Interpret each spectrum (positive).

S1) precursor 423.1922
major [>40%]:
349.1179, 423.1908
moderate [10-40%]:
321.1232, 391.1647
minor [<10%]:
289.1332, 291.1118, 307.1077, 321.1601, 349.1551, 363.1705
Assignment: Ion formula probably C24H27N2O5+. Eluted at 5.9 min.
Peak formulas, by exact mass: 307.1077 C18H15N2O3+ (loss of C6H12O2); 321.1232 C19H17N2O3+ (loss of C5H10O2); 321.1601 C20H21N2O2+ (loss of C4H6O3); 349.1179 C20H17N2O4+ (loss of C4H10O); 349.1551 C21H21N2O3+ (loss of C3H6O2); 363.1705 C22H23N2O3+ (loss of C2H4O2); 391.1647 C23H23N2O4+ (loss of CH4O); 423.1908 precursor

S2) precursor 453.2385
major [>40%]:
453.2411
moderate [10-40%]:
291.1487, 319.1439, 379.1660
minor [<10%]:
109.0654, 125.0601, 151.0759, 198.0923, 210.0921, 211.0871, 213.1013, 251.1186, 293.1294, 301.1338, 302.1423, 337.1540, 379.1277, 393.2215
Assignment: Likely formula C26H32N2O5 ([M+H]+, ion C26H33N2O5+). Eluted at 6.0 min.
Peak formulas, by exact mass: 109.0654 C7H9O+; 125.0601 C7H9O2+; 151.0759 C9H11O2+; 198.0923 C13H12NO+; 210.0921 C14H12NO+; 211.0871 C13H11N2O+; 251.1186 C16H15N2O+; 291.1487 C19H19N2O+ (loss of C7H14O4); 293.1294 C18H17N2O2+ (loss of C8H16O3); 319.1439 C20H19N2O2+ (loss of C6H14O3); 337.1540 C20H21N2O3+ (loss of C6H12O2); 379.1660 C22H23N2O4+ (loss of C4H10O); 453.2411 precursor

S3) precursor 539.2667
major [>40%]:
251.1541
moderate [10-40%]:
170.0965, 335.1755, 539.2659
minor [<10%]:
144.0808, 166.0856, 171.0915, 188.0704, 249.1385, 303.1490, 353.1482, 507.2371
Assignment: Likely formula C32H34N4O4 ([M+H]+, ion C32H35N4O4+). Eluted at 6.0 min.
Ranked candidates for C32H34N4O4 [M+H]+: 15% CC=C1CN2CCc3c([nH]c4ccccc34)C2CC1C(C(=O)OC)C1NC(C(=O)O)Cc2c1[nH]c1ccccc21 (in silico); 85% something else
Peak formulas, by exact mass: 144.0808 C10H10N+; 166.0856 C9H12NO2+; 170.0965 C12H12N+; 188.0704 C11H10NO2+; 249.1385 C17H17N2+; 251.1541 C17H19N2+; 303.1490 C20H19N2O+; 335.1755 C21H23N2O2+; 539.2659 precursor

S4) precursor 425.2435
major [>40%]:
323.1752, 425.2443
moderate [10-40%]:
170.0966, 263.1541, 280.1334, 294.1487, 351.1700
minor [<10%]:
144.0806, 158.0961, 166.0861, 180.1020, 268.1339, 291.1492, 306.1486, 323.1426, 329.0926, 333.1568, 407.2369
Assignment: Likely formula C25H32N2O4 ([M+H]+, ion C25H33N2O4+). Eluted at 6.1 min.
Peak formulas, by exact mass: 144.0806 C10H10N+; 166.0861 C9H12NO2+; 170.0966 C12H12N+; 263.1541 C18H19N2+ (loss of C7H14O4); 280.1334 C18H18NO2+ (loss of C7H15NO2); 291.1492 C19H19N2O+ (loss of C6H14O3); 294.1487 C19H20NO2+ (loss of C6H13NO2); 306.1486 C20H20NO2+ (loss of C5H13NO2); 323.1752 C20H23N2O2+ (loss of C5H10O2); 351.1700 C21H23N2O3+ (loss of C4H10O); 425.2443 precursor

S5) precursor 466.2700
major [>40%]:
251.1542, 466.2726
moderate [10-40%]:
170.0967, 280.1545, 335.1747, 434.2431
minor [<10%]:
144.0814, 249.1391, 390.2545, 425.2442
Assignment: Likely formula C27H35N3O4 ([M+H]+, ion C27H36N3O4+). Eluted at 6.1 min.
Peak formulas, by exact mass: 144.0814 C10H10N+; 170.0967 C12H12N+; 249.1391 C17H17N2+; 251.1542 C17H19N2+; 280.1545 C15H22NO4+ (loss of C12H14N2); 335.1747 C21H23N2O2+ (loss of C6H13NO2); 425.2442 C25H33N2O4+ (loss of C2H3N); 434.2431 C26H32N3O3+ (loss of CH4O); 466.2726 precursor

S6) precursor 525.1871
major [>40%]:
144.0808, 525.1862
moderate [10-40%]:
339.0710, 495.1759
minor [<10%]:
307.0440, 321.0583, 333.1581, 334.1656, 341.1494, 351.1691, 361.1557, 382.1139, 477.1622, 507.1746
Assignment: Mass differences fit CH2O to 495.1759. Low-mass fragments fit 144.0808 C10H10N+. Eluted at 6.1 min.

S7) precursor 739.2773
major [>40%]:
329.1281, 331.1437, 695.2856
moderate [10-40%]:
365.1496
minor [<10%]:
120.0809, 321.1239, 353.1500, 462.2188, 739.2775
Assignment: Low-mass fragments fit 120.0809 C8H10N+. Formula candidates: C30H47N2O19+, score 0.39. Eluted at 6.1 min.

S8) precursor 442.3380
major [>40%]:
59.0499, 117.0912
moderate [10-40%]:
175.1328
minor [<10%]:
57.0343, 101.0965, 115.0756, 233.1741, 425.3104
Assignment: Likely PPG (7), CC(O)COC(C)COC(C)COC(C)COC(C)COC(C)COC(C)CO (C21H44O8, [M+NH4]+). Likely class: Organooxygen compounds. Eluted at 6.1 min.
Ranked candidates for C21H44O8 [M+NH4]+: 86% PPG (7), CC(O)COC(C)COC(C)COC(C)COC(C)COC(C)COC(C)CO; 3% CC(O)COCC(C)OCC(C)OCC(C)OCC(C)OCC(C)OCC(C)O; 11% something else
Peak formulas, by exact mass: 57.0343 C3H5O+; 59.0499 C3H7O+; 117.0912 C6H13O2+; 175.1328 C9H19O3+; 233.1741 C12H25O4+; 425.3104 C21H45O8+ (loss of NH3)

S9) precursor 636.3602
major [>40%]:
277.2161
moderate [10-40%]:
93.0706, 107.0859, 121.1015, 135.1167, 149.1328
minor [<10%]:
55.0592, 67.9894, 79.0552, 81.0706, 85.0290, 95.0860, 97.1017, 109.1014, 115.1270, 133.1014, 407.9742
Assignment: Ion formula probably C30H54NO13+. Eluted at 6.2 min.
Peak formulas, by exact mass: 79.0552 C6H7+; 81.0706 C6H9+; 85.0290 C4H5O2+; 93.0706 C7H9+; 95.0860 C7H11+; 97.1017 C7H13+; 107.0859 C8H11+; 109.1014 C8H13+; 121.1015 C9H13+; 133.1014 C10H13+; 135.1167 C10H15+; 149.1328 C11H17+; 277.2161 C18H29O2+

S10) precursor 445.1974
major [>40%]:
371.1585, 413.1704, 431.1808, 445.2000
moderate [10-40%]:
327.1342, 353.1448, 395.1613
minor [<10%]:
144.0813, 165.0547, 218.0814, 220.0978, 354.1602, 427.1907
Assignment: Likely formula C23H28N2O7 ([M+H]+, ion C23H29N2O7+). Likely class: Indoles and derivatives. Eluted at 6.2 min.
Peak formulas, by exact mass: 144.0813 C10H10N+; 218.0814 C12H12NO3+; 220.0978 C12H14NO3+; 327.1342 C18H19N2O4+ (loss of C5H10O3); 395.1613 C22H23N2O5+ (loss of CH6O2); 413.1704 C22H25N2O6+ (loss of CH4O); 431.1808 C22H27N2O7+ (loss of CH2); 445.2000 precursor

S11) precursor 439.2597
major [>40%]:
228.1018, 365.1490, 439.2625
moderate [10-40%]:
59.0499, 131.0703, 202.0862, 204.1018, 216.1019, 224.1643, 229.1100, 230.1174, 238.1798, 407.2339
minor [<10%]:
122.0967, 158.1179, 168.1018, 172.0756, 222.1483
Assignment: Mass differences fit CH4O to 407.2339. Low-mass fragments fit 158.1179 C8H16NO2+, 131.0703 C6H11O3+, 122.0967 C8H12N+. Eluted at 6.2 min.

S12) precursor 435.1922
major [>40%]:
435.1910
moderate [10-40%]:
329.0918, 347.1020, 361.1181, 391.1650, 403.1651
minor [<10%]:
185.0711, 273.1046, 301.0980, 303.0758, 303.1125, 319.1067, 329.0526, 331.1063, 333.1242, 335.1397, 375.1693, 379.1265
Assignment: Probably not a sample metabolite as such: iron adduct ion, FeC18H37NO7+. Eluted at 6.3 min.

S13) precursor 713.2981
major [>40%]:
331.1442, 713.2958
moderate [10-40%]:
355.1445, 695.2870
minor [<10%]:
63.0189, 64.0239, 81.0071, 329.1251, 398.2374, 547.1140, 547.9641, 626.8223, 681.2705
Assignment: Mass differences fit H2O to 695.2870. Formula candidates: C37H44F3N4O5S+, score 0.48; C29H49N2O18+, score 0.36; C37H46N4NaO7S+, score 0.13. Eluted at 6.3 min.

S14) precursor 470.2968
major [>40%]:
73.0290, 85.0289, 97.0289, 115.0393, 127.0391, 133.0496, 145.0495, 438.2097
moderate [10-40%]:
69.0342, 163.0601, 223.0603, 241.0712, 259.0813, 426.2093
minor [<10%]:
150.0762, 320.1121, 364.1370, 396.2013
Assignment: Likely formula C21H40O10 ([M+NH4]+, ion C21H44NO10+). Likely class: Fatty Acyls. Eluted at 6.3 min.
Peak formulas, by exact mass: 69.0342 C4H5O+; 73.0290 C3H5O2+; 85.0289 C4H5O2+; 97.0289 C5H5O2+; 115.0393 C5H7O3+; 127.0391 C6H7O3+; 133.0496 C5H9O4+; 145.0495 C6H9O4+; 150.0762 C5H12NO4+; 163.0601 C6H11O5+; 223.0603 C11H11O5+; 241.0712 C11H13O6+

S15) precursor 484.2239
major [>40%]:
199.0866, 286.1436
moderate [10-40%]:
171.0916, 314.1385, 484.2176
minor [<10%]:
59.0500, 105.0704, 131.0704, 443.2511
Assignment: Low-mass fragments fit 171.0916 C11H11N2+, 131.0704 C6H11O3+. Formula candidates: C29H30N3O4+, score 0.09. Eluted at 6.3 min.

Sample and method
Organism: Phyla scaberrima
Mass spectrometer: Orbitrap Fusion
Study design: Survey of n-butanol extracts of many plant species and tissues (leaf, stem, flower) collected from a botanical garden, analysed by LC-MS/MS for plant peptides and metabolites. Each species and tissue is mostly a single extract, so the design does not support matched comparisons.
Setting: botanical garden, adult live plants
Material: leaf
Data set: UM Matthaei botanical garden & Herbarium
